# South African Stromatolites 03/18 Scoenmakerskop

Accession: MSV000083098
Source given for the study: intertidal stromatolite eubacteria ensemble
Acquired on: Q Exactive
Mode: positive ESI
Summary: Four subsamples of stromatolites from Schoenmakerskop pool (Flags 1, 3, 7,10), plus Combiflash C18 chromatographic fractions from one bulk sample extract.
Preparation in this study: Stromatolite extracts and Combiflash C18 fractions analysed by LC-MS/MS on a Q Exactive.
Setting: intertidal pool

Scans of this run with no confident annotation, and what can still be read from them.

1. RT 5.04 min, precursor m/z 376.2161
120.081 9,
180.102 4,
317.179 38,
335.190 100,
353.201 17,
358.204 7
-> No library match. Formula candidates: C18H34NO5S+ 0.64. Top candidate: [M+H]+ of C18H33NO5S. If C18H34NO5S+: fragment formulas: 358.204 C18H32NO4S+, 335.190 C16H31O5S+, 317.179 C16H29O4S+, 180.102 C10H14NO2+, 120.081 C8H10N+.

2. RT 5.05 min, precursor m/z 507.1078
415.096 4 [C28H15O4+],
433.108 5 [C28H17O5+],
443.091 13 [C29H15O5+],
461.103 62 [C29H17O6+],
489.098 100 [C30H17O7+],
507.109 56 [precursor]
-> Best ion formula, uncertain: C30H19O8+.

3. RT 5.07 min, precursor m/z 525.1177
443.089 10,
461.102 57 [C29H17O6+],
489.097 100 [C30H17O7+],
507.107 62 [C30H19O8+],
525.116 7 [precursor]
-> Ion C30H21O9+, likely [M+H]+ of C30H20O9; structure open.

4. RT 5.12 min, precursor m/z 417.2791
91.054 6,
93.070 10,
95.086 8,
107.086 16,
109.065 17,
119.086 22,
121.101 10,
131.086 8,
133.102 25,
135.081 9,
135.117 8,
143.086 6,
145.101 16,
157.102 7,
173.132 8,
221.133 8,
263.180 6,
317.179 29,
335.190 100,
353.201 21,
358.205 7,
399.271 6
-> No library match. Formula: undetermined. By mass alone: 173.132 C13H17+, 157.102 C12H13+, 145.101 C11H13+, 143.086 C11H11+, 135.117 C10H15+, 135.081 C9H11O+, 133.102 C10H13+, 131.086 C10H11+, 121.101 C9H13+, 119.086 C9H11+, 109.065 C7H9O+, 107.086 C8H11+, 95.086 C7H11+, 93.070 C7H9+, 91.054 C7H7+.

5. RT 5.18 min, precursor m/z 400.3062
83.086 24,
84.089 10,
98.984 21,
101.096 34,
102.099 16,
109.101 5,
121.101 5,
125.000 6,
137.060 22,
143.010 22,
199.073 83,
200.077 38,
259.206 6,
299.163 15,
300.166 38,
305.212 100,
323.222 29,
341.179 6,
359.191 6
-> Best ion formula, uncertain: C22H42NO5+. Much of the strong signal is not assigned to this ion.

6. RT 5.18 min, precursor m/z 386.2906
137.060 26 [C8H9O2+],
259.206 7 [C18H27O+],
277.217 6 [C18H29O2+],
305.212 100 [C19H29O3+],
323.223 27 [C19H31O4+]
-> Best ion formula, uncertain: C21H40NO5+.
Chance of each structure for C21H36O5 [M+NH4]+: CCOC1(CCCCCCCCCCCCC(=O)O)OC(=O)C(C)=C1C: 0.15; COC(=O)CCCCCCCCCCCCC1(OC)OC(=O)C(C)=C1C (in silico): 0.09; CCOC(=O)CCCCCCCCCCCCC1(O)OC(=O)C(C)=C1C: 0.05; not listed: 0.71

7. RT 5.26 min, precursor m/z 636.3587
83.049 100 [C5H7O+],
101.060 42 [C5H9O2+],
115.076 13 [C6H11O2+],
169.087 14 [C9H13O3+],
183.102 23 [C10H15O3+],
201.112 9 [C10H17O4+],
287.149 4 [C14H23O6+]
-> Ion C30H54NO13+, likely [M+NH4]+ of C30H50O13; structure open.

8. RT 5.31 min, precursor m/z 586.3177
107.049 14 [C7H7O+],
133.065 14 [C9H9O+],
135.081 100 [C9H11O+],
173.096 9 [C12H13O+],
285.149 19 [C18H21O3+],
325.180 15 [C21H25O3+],
569.290 33 [C36H41O6+]
-> [M+NH4]+ of C36H40O6; a weak lead is CC(C)(c1ccc(O)cc1)c1ccc(OCC(O)COc2ccc(C(C)(C)c3ccc(OCC4CO4)cc3)cc2)cc1 or something close to it. Class: Benzene and substituted derivatives.
Chance of each structure for C36H40O6 [M+NH4]+: CC(C)(c1ccc(O)cc1)c1ccc(OCC(O)COc2ccc(C(C)(C)c3ccc(OCC4CO4)cc3)cc2)cc1: 0.39; CC1(C)c2ccc(cc2)OCC(O)COc2ccc(cc2)C(C)(C)c2ccc(cc2)OCC(O)COc2ccc1cc2: 0.32; not listed: 0.29

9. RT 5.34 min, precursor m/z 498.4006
85.101 22 [C6H13+],
89.060 100 [C4H9O2+],
90.977 7,
105.070 5 [C8H9+],
109.101 7 [C8H13+],
117.091 7 [C6H13O2+],
133.086 38 [C6H13O3+],
155.180 8 [C11H23+],
177.112 11 [C8H17O4+],
236.883 5,
327.202 12 [C14H31O8+],
375.980 6,
436.288 7,
470.789 6,
481.375 17 [C25H53O8+]
-> [M+NH4]+ of C25H52O8; a weak lead is CCCCCCCCCCCOCCOCCOCCOCCOCCOCCOCCO or something close to it. Class: Organooxygen compounds.
Chance of each structure for C25H52O8 [M+NH4]+: CCCCCCCCCCCOCCOCCOCCOCCOCCOCCOCCO: 0.53; not listed: 0.47

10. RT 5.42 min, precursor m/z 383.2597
81.070 52 [C6H9+],
93.070 95 [C7H9+],
95.086 61 [C7H11+],
105.070 72 [C8H9+],
107.086 79 [C8H11+],
109.101 47 [C8H13+],
119.085 89 [C9H11+],
121.101 100 [C9H13+],
131.086 51 [C10H11+],
133.101 56 [C10H13+],
135.081 45 [C9H11O+],
143.086 43 [C11H11+],
145.101 63 [C11H13+],
147.081 45 [C10H11O+],
147.117 43 [C11H15+],
151.076 60 [C9H11O2+],
157.102 76 [C12H13+],
159.117 53 [C12H15+],
165.091 63 [C10H13O2+],
221.155 99 [C14H21O2+],
327.142 46,
383.258 93 [precursor]
-> Ion C25H35O3+, likely [M+H]+ of C25H34O3; structure open.
Chance of each structure for C25H34O3 [M+H]+: 5,6-epoxy-3-hydroxy-5,6-dihydro-12'-apo-beta-caroten-12'-al, CC(C=O)=CC=CC=C(C)C=CC=C(C)C=CC12OC1(C)CC(O)CC2(C)C: 0.25; CC(C=O)=CC=CC=C(C)C=CC=C(C)C=C=C1C(C)(C)CC(O)CC1(C)O: 0.04; CC(C=CC=C(C)C=CC1=C(C)C(=O)C(O)CC1(C)C)=CC=CC=C(C)CO (in silico): 0.03; not listed: 0.68

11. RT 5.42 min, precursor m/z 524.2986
298.191 50 [C18H27NaO2+•],
299.199 4 [C18H28NaO2+],
404.256 85 [C25H35NNaO2+],
464.278 83 [C27H39NNaO4+],
524.299 100 [precursor]
-> Best ion formula, uncertain: C29H43NNaO6+.

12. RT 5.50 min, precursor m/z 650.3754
83.049 100 [C5H7O+],
101.060 33 [C5H9O2+],
115.076 21 [C6H11O2+],
183.102 28 [C10H15O3+],
201.112 8 [C10H17O4+],
215.128 5 [C11H19O4+]
-> Ion C31H56NO13+, likely [M+NH4]+ of C31H52O13; structure open. Class: Carboxylic acids and derivatives.
Chance of each structure for C31H52O13 [M+NH4]+: COC(=O)C(OC(=O)C(OC(=O)C(OC(=O)C(OC(=O)C(OC(=O)C(O)C(C)C)C(C)C)C(C)C)C(C)C)C(C)C)C(C)C: 0.10; not listed: 0.90

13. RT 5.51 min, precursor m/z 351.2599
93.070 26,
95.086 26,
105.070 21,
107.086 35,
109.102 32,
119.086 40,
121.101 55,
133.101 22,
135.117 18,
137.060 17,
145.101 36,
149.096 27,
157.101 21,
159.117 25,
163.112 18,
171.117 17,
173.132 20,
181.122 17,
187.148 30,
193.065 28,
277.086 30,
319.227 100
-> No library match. Formula: undetermined. By mass alone: 149.096 C10H13O+, 145.101 C11H13+, 137.060 C8H9O2+, 135.117 C10H15+, 133.101 C10H13+, 121.101 C9H13+, 119.086 C9H11+, 109.102 C8H13+, 107.086 C8H11+, 105.070 C8H9+, 95.086 C7H11+, 93.070 C7H9+.

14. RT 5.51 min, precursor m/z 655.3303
141.052 3 [C5H10NaO3+],
223.094 33 [C10H16NaO4+],
237.110 18 [C11H18NaO4+],
241.105 17 [C10H18NaO5+],
245.100 2 [C9H18NaO6+],
323.147 26 [C15H24NaO6+],
337.162 33 [C16H26NaO6+],
341.157 19 [C15H26NaO7+],
423.201 3 [C22H31O8+],
437.215 18 [C21H34NaO8+],
441.210 13 [C20H34NaO9+],
537.269 12,
541.260 6,
558.856 2,
655.328 100 [precursor]
-> [M+Na]+ of C31H52O13; best candidate, uncertain: COC(=O)C(OC(=O)C(OC(=O)C(OC(=O)C(OC(=O)C(OC(=O)C(O)C(C)C)C(C)C)C(C)C)C(C)C)C(C)C)C(C)C.
Chance of each structure for C31H52O13 [M+Na]+: COC(=O)C(OC(=O)C(OC(=O)C(OC(=O)C(OC(=O)C(OC(=O)C(O)C(C)C)C(C)C)C(C)C)C(C)C)C(C)C)C(C)C: 0.64; not listed: 0.36

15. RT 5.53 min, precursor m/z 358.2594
111.044 5 [C6H7O2+],
137.060 45 [C8H9O2+],
179.086 9 [C14H11+],
203.180 6,
231.175 10 [C16H23O+],
249.186 11 [C16H25O2+],
277.180 100 [C17H25O3+],
295.191 33 [C17H27O4+],
309.207 7 [C18H29O4+]
-> [M+NH4]+ of C19H32O5; a weak lead is COC(=O)CCCCCCCCCCC1(OC)OC(=O)C(C)=C1C or something close to it.
Chance of each structure for C19H32O5 [M+NH4]+: COC(=O)CCCCCCCCCCC1(OC)OC(=O)C(C)=C1C: 0.35; COC1(OC)CC(=O)C(CCCCCCCCCCO)=C(C)C1=O: 0.04; not listed: 0.61
